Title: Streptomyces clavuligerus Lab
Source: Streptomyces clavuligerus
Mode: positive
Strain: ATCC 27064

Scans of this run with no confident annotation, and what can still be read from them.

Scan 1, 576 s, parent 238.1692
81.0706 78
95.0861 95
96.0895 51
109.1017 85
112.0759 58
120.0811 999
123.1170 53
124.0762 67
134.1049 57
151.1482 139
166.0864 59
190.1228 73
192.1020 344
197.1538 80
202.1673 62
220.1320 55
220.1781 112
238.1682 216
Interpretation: No confident match or formula.

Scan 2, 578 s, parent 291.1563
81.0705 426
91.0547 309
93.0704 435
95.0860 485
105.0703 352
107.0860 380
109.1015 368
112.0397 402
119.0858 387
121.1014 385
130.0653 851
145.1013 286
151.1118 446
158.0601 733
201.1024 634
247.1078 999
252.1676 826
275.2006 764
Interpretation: Low-mass fragments fit 151.1118 C10H15O+, 130.0653 C9H8N+, 121.1014 C9H13+, 119.0858 C9H11+, 112.0397 C5H6NO2+, 109.1015 C8H13+, 107.0860 C8H11+, 105.0703 C8H9+, 95.0860 C7H11+, 93.0704 C7H9+, 91.0547 C7H7+, 81.0705 C6H9+. Possible markers: 130.0653 (indole methylene), 91.0547 (benzyl or tropylium).

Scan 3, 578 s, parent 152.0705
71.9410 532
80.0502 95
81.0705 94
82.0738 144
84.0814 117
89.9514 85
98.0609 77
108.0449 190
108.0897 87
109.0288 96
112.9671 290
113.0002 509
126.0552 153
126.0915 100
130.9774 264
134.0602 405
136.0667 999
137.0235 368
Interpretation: Best ion formula, uncertain: C8H10NO2+. Some main peaks are unassigned, so the spectrum may be mixed.

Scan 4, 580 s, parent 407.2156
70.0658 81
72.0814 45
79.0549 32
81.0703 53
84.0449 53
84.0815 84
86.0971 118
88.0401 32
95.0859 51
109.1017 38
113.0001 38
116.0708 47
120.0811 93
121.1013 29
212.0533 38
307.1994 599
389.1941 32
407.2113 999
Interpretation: Low-mass fragments fit 120.0811 C8H10N+, 116.0708 C5H10NO2+, 109.1017 C8H13+, 95.0859 C7H11+, 86.0971 C5H12N+, 84.0815 C5H10N+, 84.0449 C4H6NO+, 81.0703 C6H9+, 79.0549 C6H7+, 72.0814 C4H10N+, 70.0658 C4H8N+. Possible markers: 120.0811 (phenylalanine immonium), 86.0971 (leucine or isoleucine immonium).

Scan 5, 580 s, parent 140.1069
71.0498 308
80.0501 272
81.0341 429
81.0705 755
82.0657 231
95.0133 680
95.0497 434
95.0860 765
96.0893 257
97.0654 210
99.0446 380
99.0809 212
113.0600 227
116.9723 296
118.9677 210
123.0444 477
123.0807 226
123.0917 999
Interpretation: Best ion formula, uncertain: C8H14NO+.
Peak assignments: 71.0498 = C4H7O+; 80.0501 = C5H6N+; 81.0341 = C5H5O+; 81.0705 = C6H9+; 82.0657 = C5H8N+; 95.0497 = C6H7O+; 95.0860 = C7H11+; 97.0654 = C6H9O+; 99.0809 = C6H11O+; 123.0807 = C8H11O+

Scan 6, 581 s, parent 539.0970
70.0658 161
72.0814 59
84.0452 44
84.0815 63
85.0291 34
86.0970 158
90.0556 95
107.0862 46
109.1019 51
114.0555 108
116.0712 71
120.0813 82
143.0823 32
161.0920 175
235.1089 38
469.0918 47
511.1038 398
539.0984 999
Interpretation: Precursor loses CO to 511.1038. Low-mass fragments fit 161.0920 C6H13N2O3+, 143.0823 C6H11N2O2+, 120.0813 C8H10N+, 116.0712 C5H10NO2+, 114.0555 C5H8NO2+, 109.1019 C8H13+, 107.0862 C8H11+, 90.0556 C3H8NO2+, 86.0970 C5H12N+, 84.0815 C5H10N+, 72.0814 C4H10N+. Possible markers: 120.0813 (phenylalanine immonium), 86.0970 (leucine or isoleucine immonium), 84.0815 (lysine or pipecolate immonium).

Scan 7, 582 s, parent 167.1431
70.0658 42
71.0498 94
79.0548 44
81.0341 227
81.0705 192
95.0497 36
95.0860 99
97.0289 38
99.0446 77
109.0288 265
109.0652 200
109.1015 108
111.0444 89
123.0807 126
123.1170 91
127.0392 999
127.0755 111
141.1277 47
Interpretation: Ion C11H19O+, likely [M+H]+ of C11H18O; structure open. Some main peaks are unassigned, so the spectrum may be mixed.

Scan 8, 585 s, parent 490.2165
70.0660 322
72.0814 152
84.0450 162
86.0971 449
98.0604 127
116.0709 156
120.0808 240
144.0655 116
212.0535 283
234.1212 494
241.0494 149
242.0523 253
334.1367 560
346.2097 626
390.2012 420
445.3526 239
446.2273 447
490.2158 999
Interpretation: Precursor loses CO2 to 446.2273. Low-mass fragments fit 144.0655 C6H10NO3+, 120.0808 C8H10N+, 116.0709 C5H10NO2+, 98.0604 C5H8NO+, 86.0971 C5H12N+, 84.0450 C4H6NO+, 72.0814 C4H10N+. Possible markers: 120.0808 (phenylalanine immonium), 86.0971 (leucine or isoleucine immonium), 84.0450 (glutamate or glutamine fragment).

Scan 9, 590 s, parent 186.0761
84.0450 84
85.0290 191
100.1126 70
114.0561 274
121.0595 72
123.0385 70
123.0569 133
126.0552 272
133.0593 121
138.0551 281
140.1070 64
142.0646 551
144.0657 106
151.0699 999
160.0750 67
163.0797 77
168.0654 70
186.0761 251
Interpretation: Best ion formula, uncertain: C8H12NO4+. Some main peaks are unassigned, so the spectrum may be mixed.

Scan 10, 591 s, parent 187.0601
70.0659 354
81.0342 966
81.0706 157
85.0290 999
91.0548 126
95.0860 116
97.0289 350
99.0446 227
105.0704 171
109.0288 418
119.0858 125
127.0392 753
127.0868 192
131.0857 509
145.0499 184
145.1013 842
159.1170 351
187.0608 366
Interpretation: Precursor loses C2H2O to 145.0499, C2H4O2 to 127.0392. Low-mass fragments fit 145.0499 C6H9O4+, 127.0392 C6H7O3+, 109.0288 C6H5O2+, 99.0446 C5H7O2+, 97.0289 C5H5O2+, 85.0290 C4H5O2+, 81.0706 C6H9+, 81.0342 C5H5O+.

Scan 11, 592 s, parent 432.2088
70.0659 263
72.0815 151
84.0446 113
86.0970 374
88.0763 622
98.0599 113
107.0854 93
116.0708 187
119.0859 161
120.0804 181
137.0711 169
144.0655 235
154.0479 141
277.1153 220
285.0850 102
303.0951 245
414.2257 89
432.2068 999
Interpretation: Low-mass fragments fit 144.0655 C6H10NO3+, 137.0711 C7H9N2O+, 119.0859 C9H11+, 116.0708 C5H10NO2+, 107.0854 C8H11+, 98.0599 C5H8NO+, 88.0763 C4H10NO+, 86.0970 C5H12N+, 84.0446 C4H6NO+. Possible markers: 86.0970 (leucine or isoleucine immonium), 84.0446 (glutamate or glutamine fragment).

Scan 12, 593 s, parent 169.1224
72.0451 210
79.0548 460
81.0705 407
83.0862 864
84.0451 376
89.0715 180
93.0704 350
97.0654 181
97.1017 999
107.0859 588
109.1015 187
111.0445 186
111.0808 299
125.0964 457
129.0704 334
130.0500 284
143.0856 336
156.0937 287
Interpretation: Precursor loses C2H4O2 to 109.1015. Low-mass fragments fit 125.0964 C8H13O+, 111.0808 C7H11O+, 111.0445 C6H7O2+, 109.1015 C8H13+, 107.0859 C8H11+, 97.1017 C7H13+, 97.0654 C6H9O+, 93.0704 C7H9+, 83.0862 C6H11+, 81.0705 C6H9+, 79.0548 C6H7+.

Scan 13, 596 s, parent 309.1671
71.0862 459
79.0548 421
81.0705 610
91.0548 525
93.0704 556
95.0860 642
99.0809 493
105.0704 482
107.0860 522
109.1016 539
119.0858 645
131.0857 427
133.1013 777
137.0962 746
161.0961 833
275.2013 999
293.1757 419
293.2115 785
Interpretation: Low-mass fragments fit 137.0962 C9H13O+, 133.1013 C10H13+, 131.0857 C10H11+, 119.0858 C9H11+, 109.1016 C8H13+, 107.0860 C8H11+, 105.0704 C8H9+, 99.0809 C6H11O+, 95.0860 C7H11+, 93.0704 C7H9+, 91.0548 C7H7+, 81.0705 C6H9+, 79.0548 C6H7+. Possible markers: 91.0548 (benzyl or tropylium).

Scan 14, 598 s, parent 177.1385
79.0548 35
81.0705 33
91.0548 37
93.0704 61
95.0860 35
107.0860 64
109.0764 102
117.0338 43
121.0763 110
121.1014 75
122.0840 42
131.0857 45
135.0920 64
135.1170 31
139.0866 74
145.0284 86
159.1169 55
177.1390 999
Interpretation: Ion C11H17N2+, likely [M+H]+ of C11H16N2; structure open.
Peak assignments: 79.0548 = C6H7+; 81.0705 = C6H9+; 91.0548 = C7H7+; 93.0704 = C7H9+; 95.0860 = C7H11+; 107.0860 = C8H11+; 109.0764 = C6H9N2+; 121.0763 = C7H9N2+; 121.1014 = C9H13+; 122.0840 = C7H10N2+•; 131.0857 = C10H11+; 135.0920 = C8H11N2+; 135.1170 = C10H15+; 177.1390 = precursor

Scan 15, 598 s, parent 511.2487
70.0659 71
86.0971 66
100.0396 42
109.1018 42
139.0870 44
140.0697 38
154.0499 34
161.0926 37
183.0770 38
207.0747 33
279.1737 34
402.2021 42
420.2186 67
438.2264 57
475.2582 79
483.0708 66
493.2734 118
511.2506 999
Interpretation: Low-mass fragments fit 161.0926 C6H13N2O3+, 154.0499 C7H8NO3+, 139.0870 C7H11N2O+, 109.1018 C8H13+, 100.0396 C4H6NO2+, 86.0971 C5H12N+. Possible markers: 86.0971 (leucine or isoleucine immonium).

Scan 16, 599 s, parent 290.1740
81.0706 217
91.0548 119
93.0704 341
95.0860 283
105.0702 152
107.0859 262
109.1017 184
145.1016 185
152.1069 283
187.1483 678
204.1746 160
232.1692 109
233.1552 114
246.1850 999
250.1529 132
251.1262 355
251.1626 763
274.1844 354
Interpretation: Best ion formula, uncertain: C17H24NO3+. Another ion of the same compound would help confirm this.
Peak assignments: 81.0706 = C6H9+; 91.0548 = C7H7+; 93.0704 = C7H9+; 95.0860 = C7H11+; 105.0702 = C8H9+; 107.0859 = C8H11+; 109.1017 = C8H13+; 145.1016 = C11H13+; 152.1069 = C9H14NO+; 187.1483 = C14H19+; 204.1746 = C14H22N+; 232.1692 = C15H22NO+; 246.1850 = C16H24NO+

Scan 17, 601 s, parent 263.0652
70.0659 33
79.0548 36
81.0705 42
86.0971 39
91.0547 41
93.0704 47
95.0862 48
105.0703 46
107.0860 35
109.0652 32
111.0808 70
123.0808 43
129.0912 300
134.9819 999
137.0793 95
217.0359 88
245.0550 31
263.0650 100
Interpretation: Tentative formulas, best first: C8H17NaO6P+ 0.35. Low-mass fragments fit 111.0808 C7H11O+.

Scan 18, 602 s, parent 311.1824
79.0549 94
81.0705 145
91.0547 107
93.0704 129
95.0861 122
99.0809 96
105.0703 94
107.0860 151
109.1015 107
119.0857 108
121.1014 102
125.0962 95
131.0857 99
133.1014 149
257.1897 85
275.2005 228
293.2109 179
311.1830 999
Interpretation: Low-mass fragments fit 133.1014 C10H13+, 131.0857 C10H11+, 125.0962 C8H13O+, 121.1014 C9H13+, 119.0857 C9H11+, 109.1015 C8H13+, 107.0860 C8H11+, 105.0703 C8H9+, 99.0809 C6H11O+, 95.0861 C7H11+, 93.0704 C7H9+, 91.0547 C7H7+, 81.0705 C6H9+, 79.0549 C6H7+. Possible markers: 91.0547 (benzyl or tropylium).

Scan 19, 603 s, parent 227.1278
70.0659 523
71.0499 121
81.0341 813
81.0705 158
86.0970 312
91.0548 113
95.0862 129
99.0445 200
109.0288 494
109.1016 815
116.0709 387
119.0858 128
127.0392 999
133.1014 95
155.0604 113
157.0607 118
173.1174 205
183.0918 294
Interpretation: Precursor loses C5H8O4 to 95.0862, C6H10O4 to 81.0705. Low-mass fragments fit 173.1174 C9H17O3+, 157.0607 C6H9N2O3+, 133.1014 C10H13+, 127.0392 C6H7O3+, 119.0858 C9H11+, 109.1016 C8H13+, 109.0288 C6H5O2+, 99.0445 C5H7O2+, 95.0862 C7H11+, 91.0548 C7H7+, 86.0970 C5H12N+, 81.0705 C6H9+, 81.0341 C5H5O+. Possible markers: 86.0970 (leucine or isoleucine immonium).

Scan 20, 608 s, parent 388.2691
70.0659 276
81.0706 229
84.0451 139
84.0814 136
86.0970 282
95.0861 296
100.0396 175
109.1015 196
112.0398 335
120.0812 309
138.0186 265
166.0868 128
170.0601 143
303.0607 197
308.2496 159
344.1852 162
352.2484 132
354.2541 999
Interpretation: Best ion formula, uncertain: C20H38NO6+.
Peak assignments: 70.0659 = C4H8N+; 81.0706 = C6H9+; 84.0451 = C4H6NO+; 84.0814 = C5H10N+; 86.0970 = C5H12N+; 95.0861 = C7H11+; 100.0396 = C4H6NO2+; 109.1015 = C8H13+; 112.0398 = C5H6NO2+; 120.0812 = C8H10N+; 138.0186 = C6H4NO3+; 166.0868 = C9H12NO2+; 170.0601 = C11H8NO+; 352.2484 = C20H34NO4+

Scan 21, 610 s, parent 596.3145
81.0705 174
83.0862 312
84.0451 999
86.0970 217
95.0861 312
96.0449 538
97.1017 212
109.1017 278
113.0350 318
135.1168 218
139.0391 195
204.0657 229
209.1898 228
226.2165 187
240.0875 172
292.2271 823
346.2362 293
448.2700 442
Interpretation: Tentative formulas, best first: C24H46N5O12+ 0.10. Low-mass fragments fit 139.0391 C7H7O3+, 135.1168 C10H15+, 113.0350 C4H5N2O2+, 109.1017 C8H13+, 97.1017 C7H13+, 96.0449 C5H6NO+, 95.0861 C7H11+, 86.0970 C5H12N+, 84.0451 C4H6NO+, 83.0862 C6H11+, 81.0705 C6H9+. Possible markers: 86.0970 (leucine or isoleucine immonium), 84.0451 (glutamate or glutamine fragment).

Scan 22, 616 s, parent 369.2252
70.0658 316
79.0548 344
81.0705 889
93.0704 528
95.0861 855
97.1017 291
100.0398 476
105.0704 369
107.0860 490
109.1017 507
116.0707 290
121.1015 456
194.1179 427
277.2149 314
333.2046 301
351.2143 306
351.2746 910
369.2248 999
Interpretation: Precursor loses H2O to 351.2143, 2 H2O to 333.2046. Low-mass fragments fit 121.1015 C9H13+, 116.0707 C5H10NO2+, 109.1017 C8H13+, 107.0860 C8H11+, 105.0704 C8H9+, 100.0398 C4H6NO2+, 97.1017 C7H13+, 95.0861 C7H11+, 93.0704 C7H9+, 81.0705 C6H9+, 79.0548 C6H7+, 70.0658 C4H8N+. Possible markers: 70.0658 (proline immonium).

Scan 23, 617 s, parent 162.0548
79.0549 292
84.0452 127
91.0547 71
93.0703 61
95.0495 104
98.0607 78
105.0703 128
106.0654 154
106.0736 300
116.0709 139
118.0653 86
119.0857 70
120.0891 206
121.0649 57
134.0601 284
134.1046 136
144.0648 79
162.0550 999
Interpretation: Composition C9H8NO2+; not identified further.

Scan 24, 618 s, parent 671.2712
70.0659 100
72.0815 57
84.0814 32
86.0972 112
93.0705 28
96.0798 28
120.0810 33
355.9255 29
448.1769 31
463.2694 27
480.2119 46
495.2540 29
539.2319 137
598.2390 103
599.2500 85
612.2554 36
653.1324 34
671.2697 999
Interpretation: Low-mass fragments fit 120.0810 C8H10N+, 93.0705 C7H9+, 84.0814 C5H10N+. Possible markers: 120.0810 (phenylalanine immonium), 84.0814 (lysine or pipecolate immonium).

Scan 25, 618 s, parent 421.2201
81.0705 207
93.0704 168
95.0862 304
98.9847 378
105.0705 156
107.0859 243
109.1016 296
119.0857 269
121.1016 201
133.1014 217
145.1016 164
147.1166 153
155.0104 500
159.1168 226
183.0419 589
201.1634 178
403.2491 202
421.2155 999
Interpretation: Low-mass fragments fit 159.1168 C12H15+, 147.1166 C11H15+, 145.1016 C11H13+, 133.1014 C10H13+, 121.1016 C9H13+, 119.0857 C9H11+, 109.1016 C8H13+, 107.0859 C8H11+, 105.0705 C8H9+, 95.0862 C7H11+, 93.0704 C7H9+, 81.0705 C6H9+.
